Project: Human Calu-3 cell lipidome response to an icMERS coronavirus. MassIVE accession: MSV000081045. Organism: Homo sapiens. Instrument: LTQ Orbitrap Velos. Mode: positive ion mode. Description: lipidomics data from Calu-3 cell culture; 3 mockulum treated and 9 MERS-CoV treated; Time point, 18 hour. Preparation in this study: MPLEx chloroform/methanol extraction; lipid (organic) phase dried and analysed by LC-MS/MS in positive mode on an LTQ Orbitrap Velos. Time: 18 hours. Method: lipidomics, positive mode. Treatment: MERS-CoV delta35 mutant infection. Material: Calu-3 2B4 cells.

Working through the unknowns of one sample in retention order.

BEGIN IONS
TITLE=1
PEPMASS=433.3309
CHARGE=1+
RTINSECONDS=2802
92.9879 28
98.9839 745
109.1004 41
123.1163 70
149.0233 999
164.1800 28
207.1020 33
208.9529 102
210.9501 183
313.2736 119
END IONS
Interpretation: Best ion formula, uncertain: C27H45O4+.
Peak assignments: m/z 109.1004 C8H13+ | m/z 123.1163 C9H15+ | m/z 149.0233 C8H5O3+ | m/z 313.2736 C19H37O3+ loss of C8H8O
Possible structures for C27H44O4 [M+H]+ (probability): 2-O-decyl 1-O-nonyl benzene-1,2-dicarboxylate, CCCCCCCCCCOC(=O)c1ccccc1C(=O)OCCCCCCCCC 0.16 | other 0.84

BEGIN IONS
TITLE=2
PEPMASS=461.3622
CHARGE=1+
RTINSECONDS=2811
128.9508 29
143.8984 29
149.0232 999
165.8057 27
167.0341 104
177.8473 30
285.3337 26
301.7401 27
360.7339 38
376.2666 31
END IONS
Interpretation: Tentatively 1-O-decyl 2-O-(9-methyldecyl) benzene-1,2-dicarboxylate, CCCCCCCCCCOC(=O)c1ccccc1C(=O)OCCCCCCCCC(C)C or a related isomer (C29H48O4, [M+H]+). This scan alone may not settle the call.
Peak assignments: m/z 149.0232 C8H5O3+ | m/z 167.0341 C8H7O4+
Possible structures for C29H48O4 [M+H]+ (probability): 1-O-decyl 2-O-undecyl benzene-1,2-dicarboxylate, CCCCCCCCCCCOC(=O)c1ccccc1C(=O)OCCCCCCCCCC 0.22 | CCCCCCCCCCCCCCOC(=O)c1ccccc1C(=O)OC(C(C)C)C(C)C 0.04 | 2-O-heptan-2-yl 1-O-tetradecyl benzene-1,2-dicarboxylate, CCCCCCCCCCCCCCOC(=O)c1ccccc1C(=O)OC(C)CCCCC 0.03 | 1-O-decyl 2-O-(9-methyldecyl) benzene-1,2-dicarboxylate, CCCCCCCCCCOC(=O)c1ccccc1C(=O)OCCCCCCCCC(C)C 0.03 | other 0.68

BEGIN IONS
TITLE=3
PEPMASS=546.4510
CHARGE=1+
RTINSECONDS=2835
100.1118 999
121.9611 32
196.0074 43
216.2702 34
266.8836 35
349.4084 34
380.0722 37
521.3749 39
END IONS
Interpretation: Best ion formula, uncertain: C34H60NO4+.
Peak assignments: m/z 100.1118 C6H14N+

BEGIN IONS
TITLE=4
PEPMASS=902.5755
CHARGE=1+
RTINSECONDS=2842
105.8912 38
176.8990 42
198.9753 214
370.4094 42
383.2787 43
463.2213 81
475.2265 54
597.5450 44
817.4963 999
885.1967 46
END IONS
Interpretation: Best ion formula, uncertain: C47H85NO13P+. This scan alone may not settle the call.

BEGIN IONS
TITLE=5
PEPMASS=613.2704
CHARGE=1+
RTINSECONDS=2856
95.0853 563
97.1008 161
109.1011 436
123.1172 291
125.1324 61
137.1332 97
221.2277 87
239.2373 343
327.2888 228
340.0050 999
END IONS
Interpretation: Formula candidates: C27H41N4O12+ (score 0.09, explains 74%). Fragments with one fitting formula: 125.1324 C9H17+, 123.1172 C9H15+, 109.1011 C8H13+, 97.1008 C7H13+, 95.0853 C7H11+.

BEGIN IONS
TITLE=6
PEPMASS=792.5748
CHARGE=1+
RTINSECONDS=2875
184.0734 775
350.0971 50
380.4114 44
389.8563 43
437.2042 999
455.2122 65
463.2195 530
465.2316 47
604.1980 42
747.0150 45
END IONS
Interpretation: Best ion formula, uncertain: C42H83NO10P+. This scan alone may not settle the call. Some main peaks are unassigned, so the spectrum may be mixed.

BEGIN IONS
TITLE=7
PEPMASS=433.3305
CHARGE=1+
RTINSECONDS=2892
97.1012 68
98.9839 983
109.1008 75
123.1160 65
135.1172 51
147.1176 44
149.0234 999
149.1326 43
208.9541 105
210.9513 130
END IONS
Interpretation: Best ion formula, uncertain: C27H45O4+.

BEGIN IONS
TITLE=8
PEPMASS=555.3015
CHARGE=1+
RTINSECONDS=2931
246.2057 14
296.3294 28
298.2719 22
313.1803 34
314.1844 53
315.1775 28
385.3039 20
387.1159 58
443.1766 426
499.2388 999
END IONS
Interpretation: Ion C36H44O3P+, likely [M+H]+ of C36H43O3P; structure open.
Peak assignments: m/z 443.1766 C28H28O3P+ loss of C8H16 | m/z 499.2388 C32H36O3P+ loss of C4H8

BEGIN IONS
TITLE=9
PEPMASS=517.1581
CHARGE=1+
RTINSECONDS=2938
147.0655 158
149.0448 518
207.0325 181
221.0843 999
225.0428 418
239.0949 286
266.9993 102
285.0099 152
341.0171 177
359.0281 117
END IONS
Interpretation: Likely siloxane background ion.

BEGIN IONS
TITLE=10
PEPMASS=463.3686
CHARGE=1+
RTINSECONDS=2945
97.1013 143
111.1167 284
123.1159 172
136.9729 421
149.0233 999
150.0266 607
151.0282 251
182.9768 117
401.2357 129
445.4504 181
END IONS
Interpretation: Fragments with one fitting formula: 111.1167 C8H15+, 97.1013 C7H13+.

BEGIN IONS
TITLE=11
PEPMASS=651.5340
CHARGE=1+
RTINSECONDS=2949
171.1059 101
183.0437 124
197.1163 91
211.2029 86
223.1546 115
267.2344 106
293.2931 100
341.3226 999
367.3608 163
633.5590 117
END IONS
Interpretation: The ion is C43H71O4+. This scan alone may not settle the call.

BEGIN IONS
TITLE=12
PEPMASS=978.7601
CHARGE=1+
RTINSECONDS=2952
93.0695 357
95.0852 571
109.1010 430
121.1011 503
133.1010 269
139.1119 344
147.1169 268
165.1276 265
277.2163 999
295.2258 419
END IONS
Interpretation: Ion C57H104NO11+, likely [M+NH4]+ of C57H100O11; structure open. Class: Glycerolipids.
Peak assignments: m/z 93.0695 C7H9+ | m/z 95.0852 C7H11+ | m/z 109.1010 C8H13+ | m/z 121.1011 C9H13+ | m/z 133.1010 C10H13+ | m/z 139.1119 C9H15O+ | m/z 147.1169 C11H15+ | m/z 165.1276 C11H17O+ | m/z 277.2163 C18H29O2+ | m/z 295.2258 C18H31O3+

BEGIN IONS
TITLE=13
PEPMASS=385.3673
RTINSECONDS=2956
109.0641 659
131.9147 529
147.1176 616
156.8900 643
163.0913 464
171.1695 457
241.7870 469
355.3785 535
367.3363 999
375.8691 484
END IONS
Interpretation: Best ion formula, uncertain: C24H49O3+. Another ion of the same compound would help confirm this.

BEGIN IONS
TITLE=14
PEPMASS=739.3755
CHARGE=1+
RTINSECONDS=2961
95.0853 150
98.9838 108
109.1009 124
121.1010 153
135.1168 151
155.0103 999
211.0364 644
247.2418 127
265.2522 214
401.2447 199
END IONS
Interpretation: Fragments with one fitting formula: 135.1168 C10H15+, 121.1010 C9H13+, 109.1009 C8H13+, 95.0853 C7H11+.

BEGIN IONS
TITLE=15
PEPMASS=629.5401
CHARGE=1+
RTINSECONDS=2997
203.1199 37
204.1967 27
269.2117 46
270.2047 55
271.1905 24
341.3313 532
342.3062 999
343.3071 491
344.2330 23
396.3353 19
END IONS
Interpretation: Best ion formula, uncertain: C41H71O4+. What was isolated is the M+2 isotope of that ion.

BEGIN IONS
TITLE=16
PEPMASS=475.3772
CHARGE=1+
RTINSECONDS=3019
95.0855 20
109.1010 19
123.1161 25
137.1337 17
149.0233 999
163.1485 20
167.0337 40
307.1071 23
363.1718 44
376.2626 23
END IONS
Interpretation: Ion C30H51O4+, likely [M+H]+ of C30H50O4; structure open.
Peak assignments: m/z 149.0233 C8H5O3+ | m/z 167.0337 C8H7O4+
Possible structures for C30H50O4 [M+H]+ (probability): Diundecyl phthalate, CCCCCCCCCCCOC(=O)c1ccccc1C(=O)OCCCCCCCCCCC 0.30 | bis(9-methyldecyl) benzene-1,2-dicarboxylate, CC(C)CCCCCCCCOC(=O)c1ccccc1C(=O)OCCCCCCCCC(C)C 0.11 | 2-docosoxycarbonylbenzoic acid, CCCCCCCCCCCCCCCCCCCCCCOC(=O)c1ccccc1C(=O)O 0.08 | 1-O-decyl 2-O-dodecyl benzene-1,2-dicarboxylate, CCCCCCCCCCCCOC(=O)c1ccccc1C(=O)OCCCCCCCCCC 0.05 | diundecan-2-yl benzene-1,2-dicarboxylate, CCCCCCCCCC(C)OC(=O)c1ccccc1C(=O)OC(C)CCCCCCCCC 0.04 | other 0.42

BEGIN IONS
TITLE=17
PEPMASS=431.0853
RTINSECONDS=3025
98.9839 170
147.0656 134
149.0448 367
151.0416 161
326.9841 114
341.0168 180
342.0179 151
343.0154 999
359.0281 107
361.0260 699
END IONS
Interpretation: Likely metal adduct ion.

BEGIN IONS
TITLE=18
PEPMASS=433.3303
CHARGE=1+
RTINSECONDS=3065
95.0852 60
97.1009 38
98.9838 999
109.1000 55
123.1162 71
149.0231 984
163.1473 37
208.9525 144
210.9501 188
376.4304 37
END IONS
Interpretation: Best ion formula, uncertain: C27H45O4+.

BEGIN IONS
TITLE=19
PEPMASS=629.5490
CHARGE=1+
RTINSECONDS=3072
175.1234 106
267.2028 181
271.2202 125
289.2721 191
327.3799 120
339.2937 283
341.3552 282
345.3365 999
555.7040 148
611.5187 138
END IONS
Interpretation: Best ion formula, uncertain: C41H73O4+.

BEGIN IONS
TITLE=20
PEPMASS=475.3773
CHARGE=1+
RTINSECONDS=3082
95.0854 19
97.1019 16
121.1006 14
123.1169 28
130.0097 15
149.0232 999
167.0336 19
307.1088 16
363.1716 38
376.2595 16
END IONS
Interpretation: Ion C30H51O4+, likely [M+H]+ of C30H50O4; structure open. Class: Benzene and substituted derivatives.
Peak assignments: m/z 149.0232 C8H5O3+
Possible structures for C30H50O4 [M+H]+ (probability): Diundecyl phthalate, CCCCCCCCCCCOC(=O)c1ccccc1C(=O)OCCCCCCCCCCC 0.30 | bis(9-methyldecyl) benzene-1,2-dicarboxylate, CC(C)CCCCCCCCOC(=O)c1ccccc1C(=O)OCCCCCCCCC(C)C 0.11 | 2-docosoxycarbonylbenzoic acid, CCCCCCCCCCCCCCCCCCCCCCOC(=O)c1ccccc1C(=O)O 0.08 | 1-O-decyl 2-O-dodecyl benzene-1,2-dicarboxylate, CCCCCCCCCCCCOC(=O)c1ccccc1C(=O)OCCCCCCCCCC 0.05 | diundecan-2-yl benzene-1,2-dicarboxylate, CCCCCCCCCC(C)OC(=O)c1ccccc1C(=O)OC(C)CCCCCCCCC 0.04 | other 0.42

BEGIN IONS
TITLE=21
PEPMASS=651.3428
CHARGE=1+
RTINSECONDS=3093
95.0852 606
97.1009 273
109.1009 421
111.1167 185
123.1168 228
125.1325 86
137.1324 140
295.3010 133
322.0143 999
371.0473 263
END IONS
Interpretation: Fragments with one fitting formula: 137.1324 C10H17+, 125.1325 C9H17+, 123.1168 C9H15+, 111.1167 C8H15+, 109.1009 C8H13+, 97.1009 C7H13+, 95.0852 C7H11+.

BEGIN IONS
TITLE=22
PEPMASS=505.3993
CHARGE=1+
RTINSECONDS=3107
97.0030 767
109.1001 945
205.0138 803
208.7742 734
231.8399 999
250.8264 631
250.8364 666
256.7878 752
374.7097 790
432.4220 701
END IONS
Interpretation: Best ion formula, uncertain: C30H53N2O4+. This scan alone may not settle the call.

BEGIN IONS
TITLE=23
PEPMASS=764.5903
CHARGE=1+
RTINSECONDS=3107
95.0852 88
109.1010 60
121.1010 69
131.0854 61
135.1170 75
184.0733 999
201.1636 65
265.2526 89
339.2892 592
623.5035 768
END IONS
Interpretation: Fragments with one fitting formula: 135.1170 C10H15+, 131.0854 C10H11+, 121.1010 C9H13+, 109.1010 C8H13+, 95.0852 C7H11+.

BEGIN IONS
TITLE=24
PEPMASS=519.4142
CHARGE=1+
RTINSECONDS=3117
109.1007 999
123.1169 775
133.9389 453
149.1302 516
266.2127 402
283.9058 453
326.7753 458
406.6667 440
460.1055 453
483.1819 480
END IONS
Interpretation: Best ion formula, uncertain: C31H55N2O4+.

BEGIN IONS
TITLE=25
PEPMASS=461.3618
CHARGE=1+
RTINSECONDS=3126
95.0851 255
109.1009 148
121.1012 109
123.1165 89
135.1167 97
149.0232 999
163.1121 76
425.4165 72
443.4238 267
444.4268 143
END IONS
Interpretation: Best ion formula, uncertain: C29H49O4+.
Peak assignments: m/z 95.0851 C7H11+ | m/z 109.1009 C8H13+ | m/z 121.1012 C9H13+ | m/z 123.1165 C9H15+ | m/z 135.1167 C10H15+ | m/z 149.0232 C8H5O3+ | m/z 163.1121 C11H15O+

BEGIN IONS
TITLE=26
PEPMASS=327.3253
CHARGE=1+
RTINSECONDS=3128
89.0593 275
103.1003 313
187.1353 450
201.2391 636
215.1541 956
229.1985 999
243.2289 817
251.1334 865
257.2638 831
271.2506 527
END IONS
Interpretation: The ion is C21H43O2+. This scan alone may not settle the call. Some main peaks are unassigned, so the spectrum may be mixed.

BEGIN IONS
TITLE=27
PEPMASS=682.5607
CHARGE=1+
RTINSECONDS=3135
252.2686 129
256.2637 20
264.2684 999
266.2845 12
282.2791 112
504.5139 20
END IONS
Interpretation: Likely the lipid HexCer 34:1;O2 (C40H77NO8, [M+H-H2O]+).
Peak assignments: m/z 252.2686 C17H34N+ | m/z 264.2684 C18H34N+ | m/z 282.2791 C18H36NO+

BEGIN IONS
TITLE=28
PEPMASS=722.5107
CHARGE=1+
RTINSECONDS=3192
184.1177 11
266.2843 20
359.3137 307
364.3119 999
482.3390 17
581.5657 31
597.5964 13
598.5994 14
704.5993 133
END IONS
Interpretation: The ion is C41H73NO7P+. Class: Glycerophospholipids. This scan alone may not settle the call.

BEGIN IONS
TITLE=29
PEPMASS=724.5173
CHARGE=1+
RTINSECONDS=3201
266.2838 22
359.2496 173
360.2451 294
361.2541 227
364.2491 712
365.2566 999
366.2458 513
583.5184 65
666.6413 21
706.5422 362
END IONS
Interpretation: Best ion formula, uncertain: C41H73NO7P+. What was isolated is the M+2 isotope of that ion.

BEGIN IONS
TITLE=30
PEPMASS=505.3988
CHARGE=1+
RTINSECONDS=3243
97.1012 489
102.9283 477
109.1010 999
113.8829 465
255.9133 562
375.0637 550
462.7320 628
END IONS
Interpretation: Best ion formula, uncertain: C30H53N2O4+.

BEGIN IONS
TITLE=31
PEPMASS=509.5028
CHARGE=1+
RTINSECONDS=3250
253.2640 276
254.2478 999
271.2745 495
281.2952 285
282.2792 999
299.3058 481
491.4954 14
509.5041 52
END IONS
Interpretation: Likely N-[2-(tetradecanoylamino)ethyl]hexadecanamide, CCCCCCCCCCCCCCCC(=O)NCCNC(=O)CCCCCCCCCCCCC or a close isomer (C32H64N2O2, [M+H]+). Class: Fatty Acyls.
Peak assignments: m/z 253.2640 C16H33N2+ | m/z 254.2478 C16H32NO+ | m/z 271.2745 C16H35N2O+ | m/z 281.2952 C18H37N2+ | m/z 282.2792 C18H36NO+ | m/z 299.3058 C18H39N2O+ | m/z 509.5041 C32H65N2O2+ (precursor)
Possible structures for C32H64N2O2 [M+H]+ (probability): N-[2-(tetradecanoylamino)ethyl]hexadecanamide, CCCCCCCCCCCCCCCC(=O)NCCNC(=O)CCCCCCCCCCCCC 0.79 | other 0.21

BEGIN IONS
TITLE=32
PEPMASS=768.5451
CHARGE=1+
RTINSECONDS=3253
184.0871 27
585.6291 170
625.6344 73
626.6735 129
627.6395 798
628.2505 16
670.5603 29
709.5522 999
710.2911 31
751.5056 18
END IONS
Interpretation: Best ion formula, uncertain: C43H77NO8P+. What was isolated is the M+2 isotope of that ion.

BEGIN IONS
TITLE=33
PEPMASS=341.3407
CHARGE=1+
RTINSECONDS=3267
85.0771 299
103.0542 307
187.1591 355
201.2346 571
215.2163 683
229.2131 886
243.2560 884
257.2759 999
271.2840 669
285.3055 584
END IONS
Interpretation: The ion is C22H45O2+. This scan alone may not settle the call. Some main peaks are unassigned, so the spectrum may be mixed.

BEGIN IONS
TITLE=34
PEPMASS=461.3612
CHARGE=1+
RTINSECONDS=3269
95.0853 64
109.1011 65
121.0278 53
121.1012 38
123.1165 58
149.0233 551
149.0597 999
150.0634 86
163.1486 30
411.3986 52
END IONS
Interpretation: Ion C29H49O4+, likely [M+H]+ of C29H48O4; structure open. This scan alone may not settle the call.
Peak assignments: m/z 95.0853 C7H11+ | m/z 109.1011 C8H13+ | m/z 121.0278 C7H5O2+ | m/z 123.1165 C9H15+ | m/z 149.0233 C8H5O3+ | m/z 149.0597 C9H9O2+
Possible structures for C29H48O4 [M+H]+ (probability): 1-O-decyl 2-O-undecyl benzene-1,2-dicarboxylate, CCCCCCCCCCCOC(=O)c1ccccc1C(=O)OCCCCCCCCCC 0.20 | CCCCCCCCCCCCCCOC(=O)c1ccccc1C(=O)OC(C(C)C)C(C)C 0.03 | 2-O-heptan-2-yl 1-O-tetradecyl benzene-1,2-dicarboxylate, CCCCCCCCCCCCCCOC(=O)c1ccccc1C(=O)OC(C)CCCCC 0.03 | other 0.74
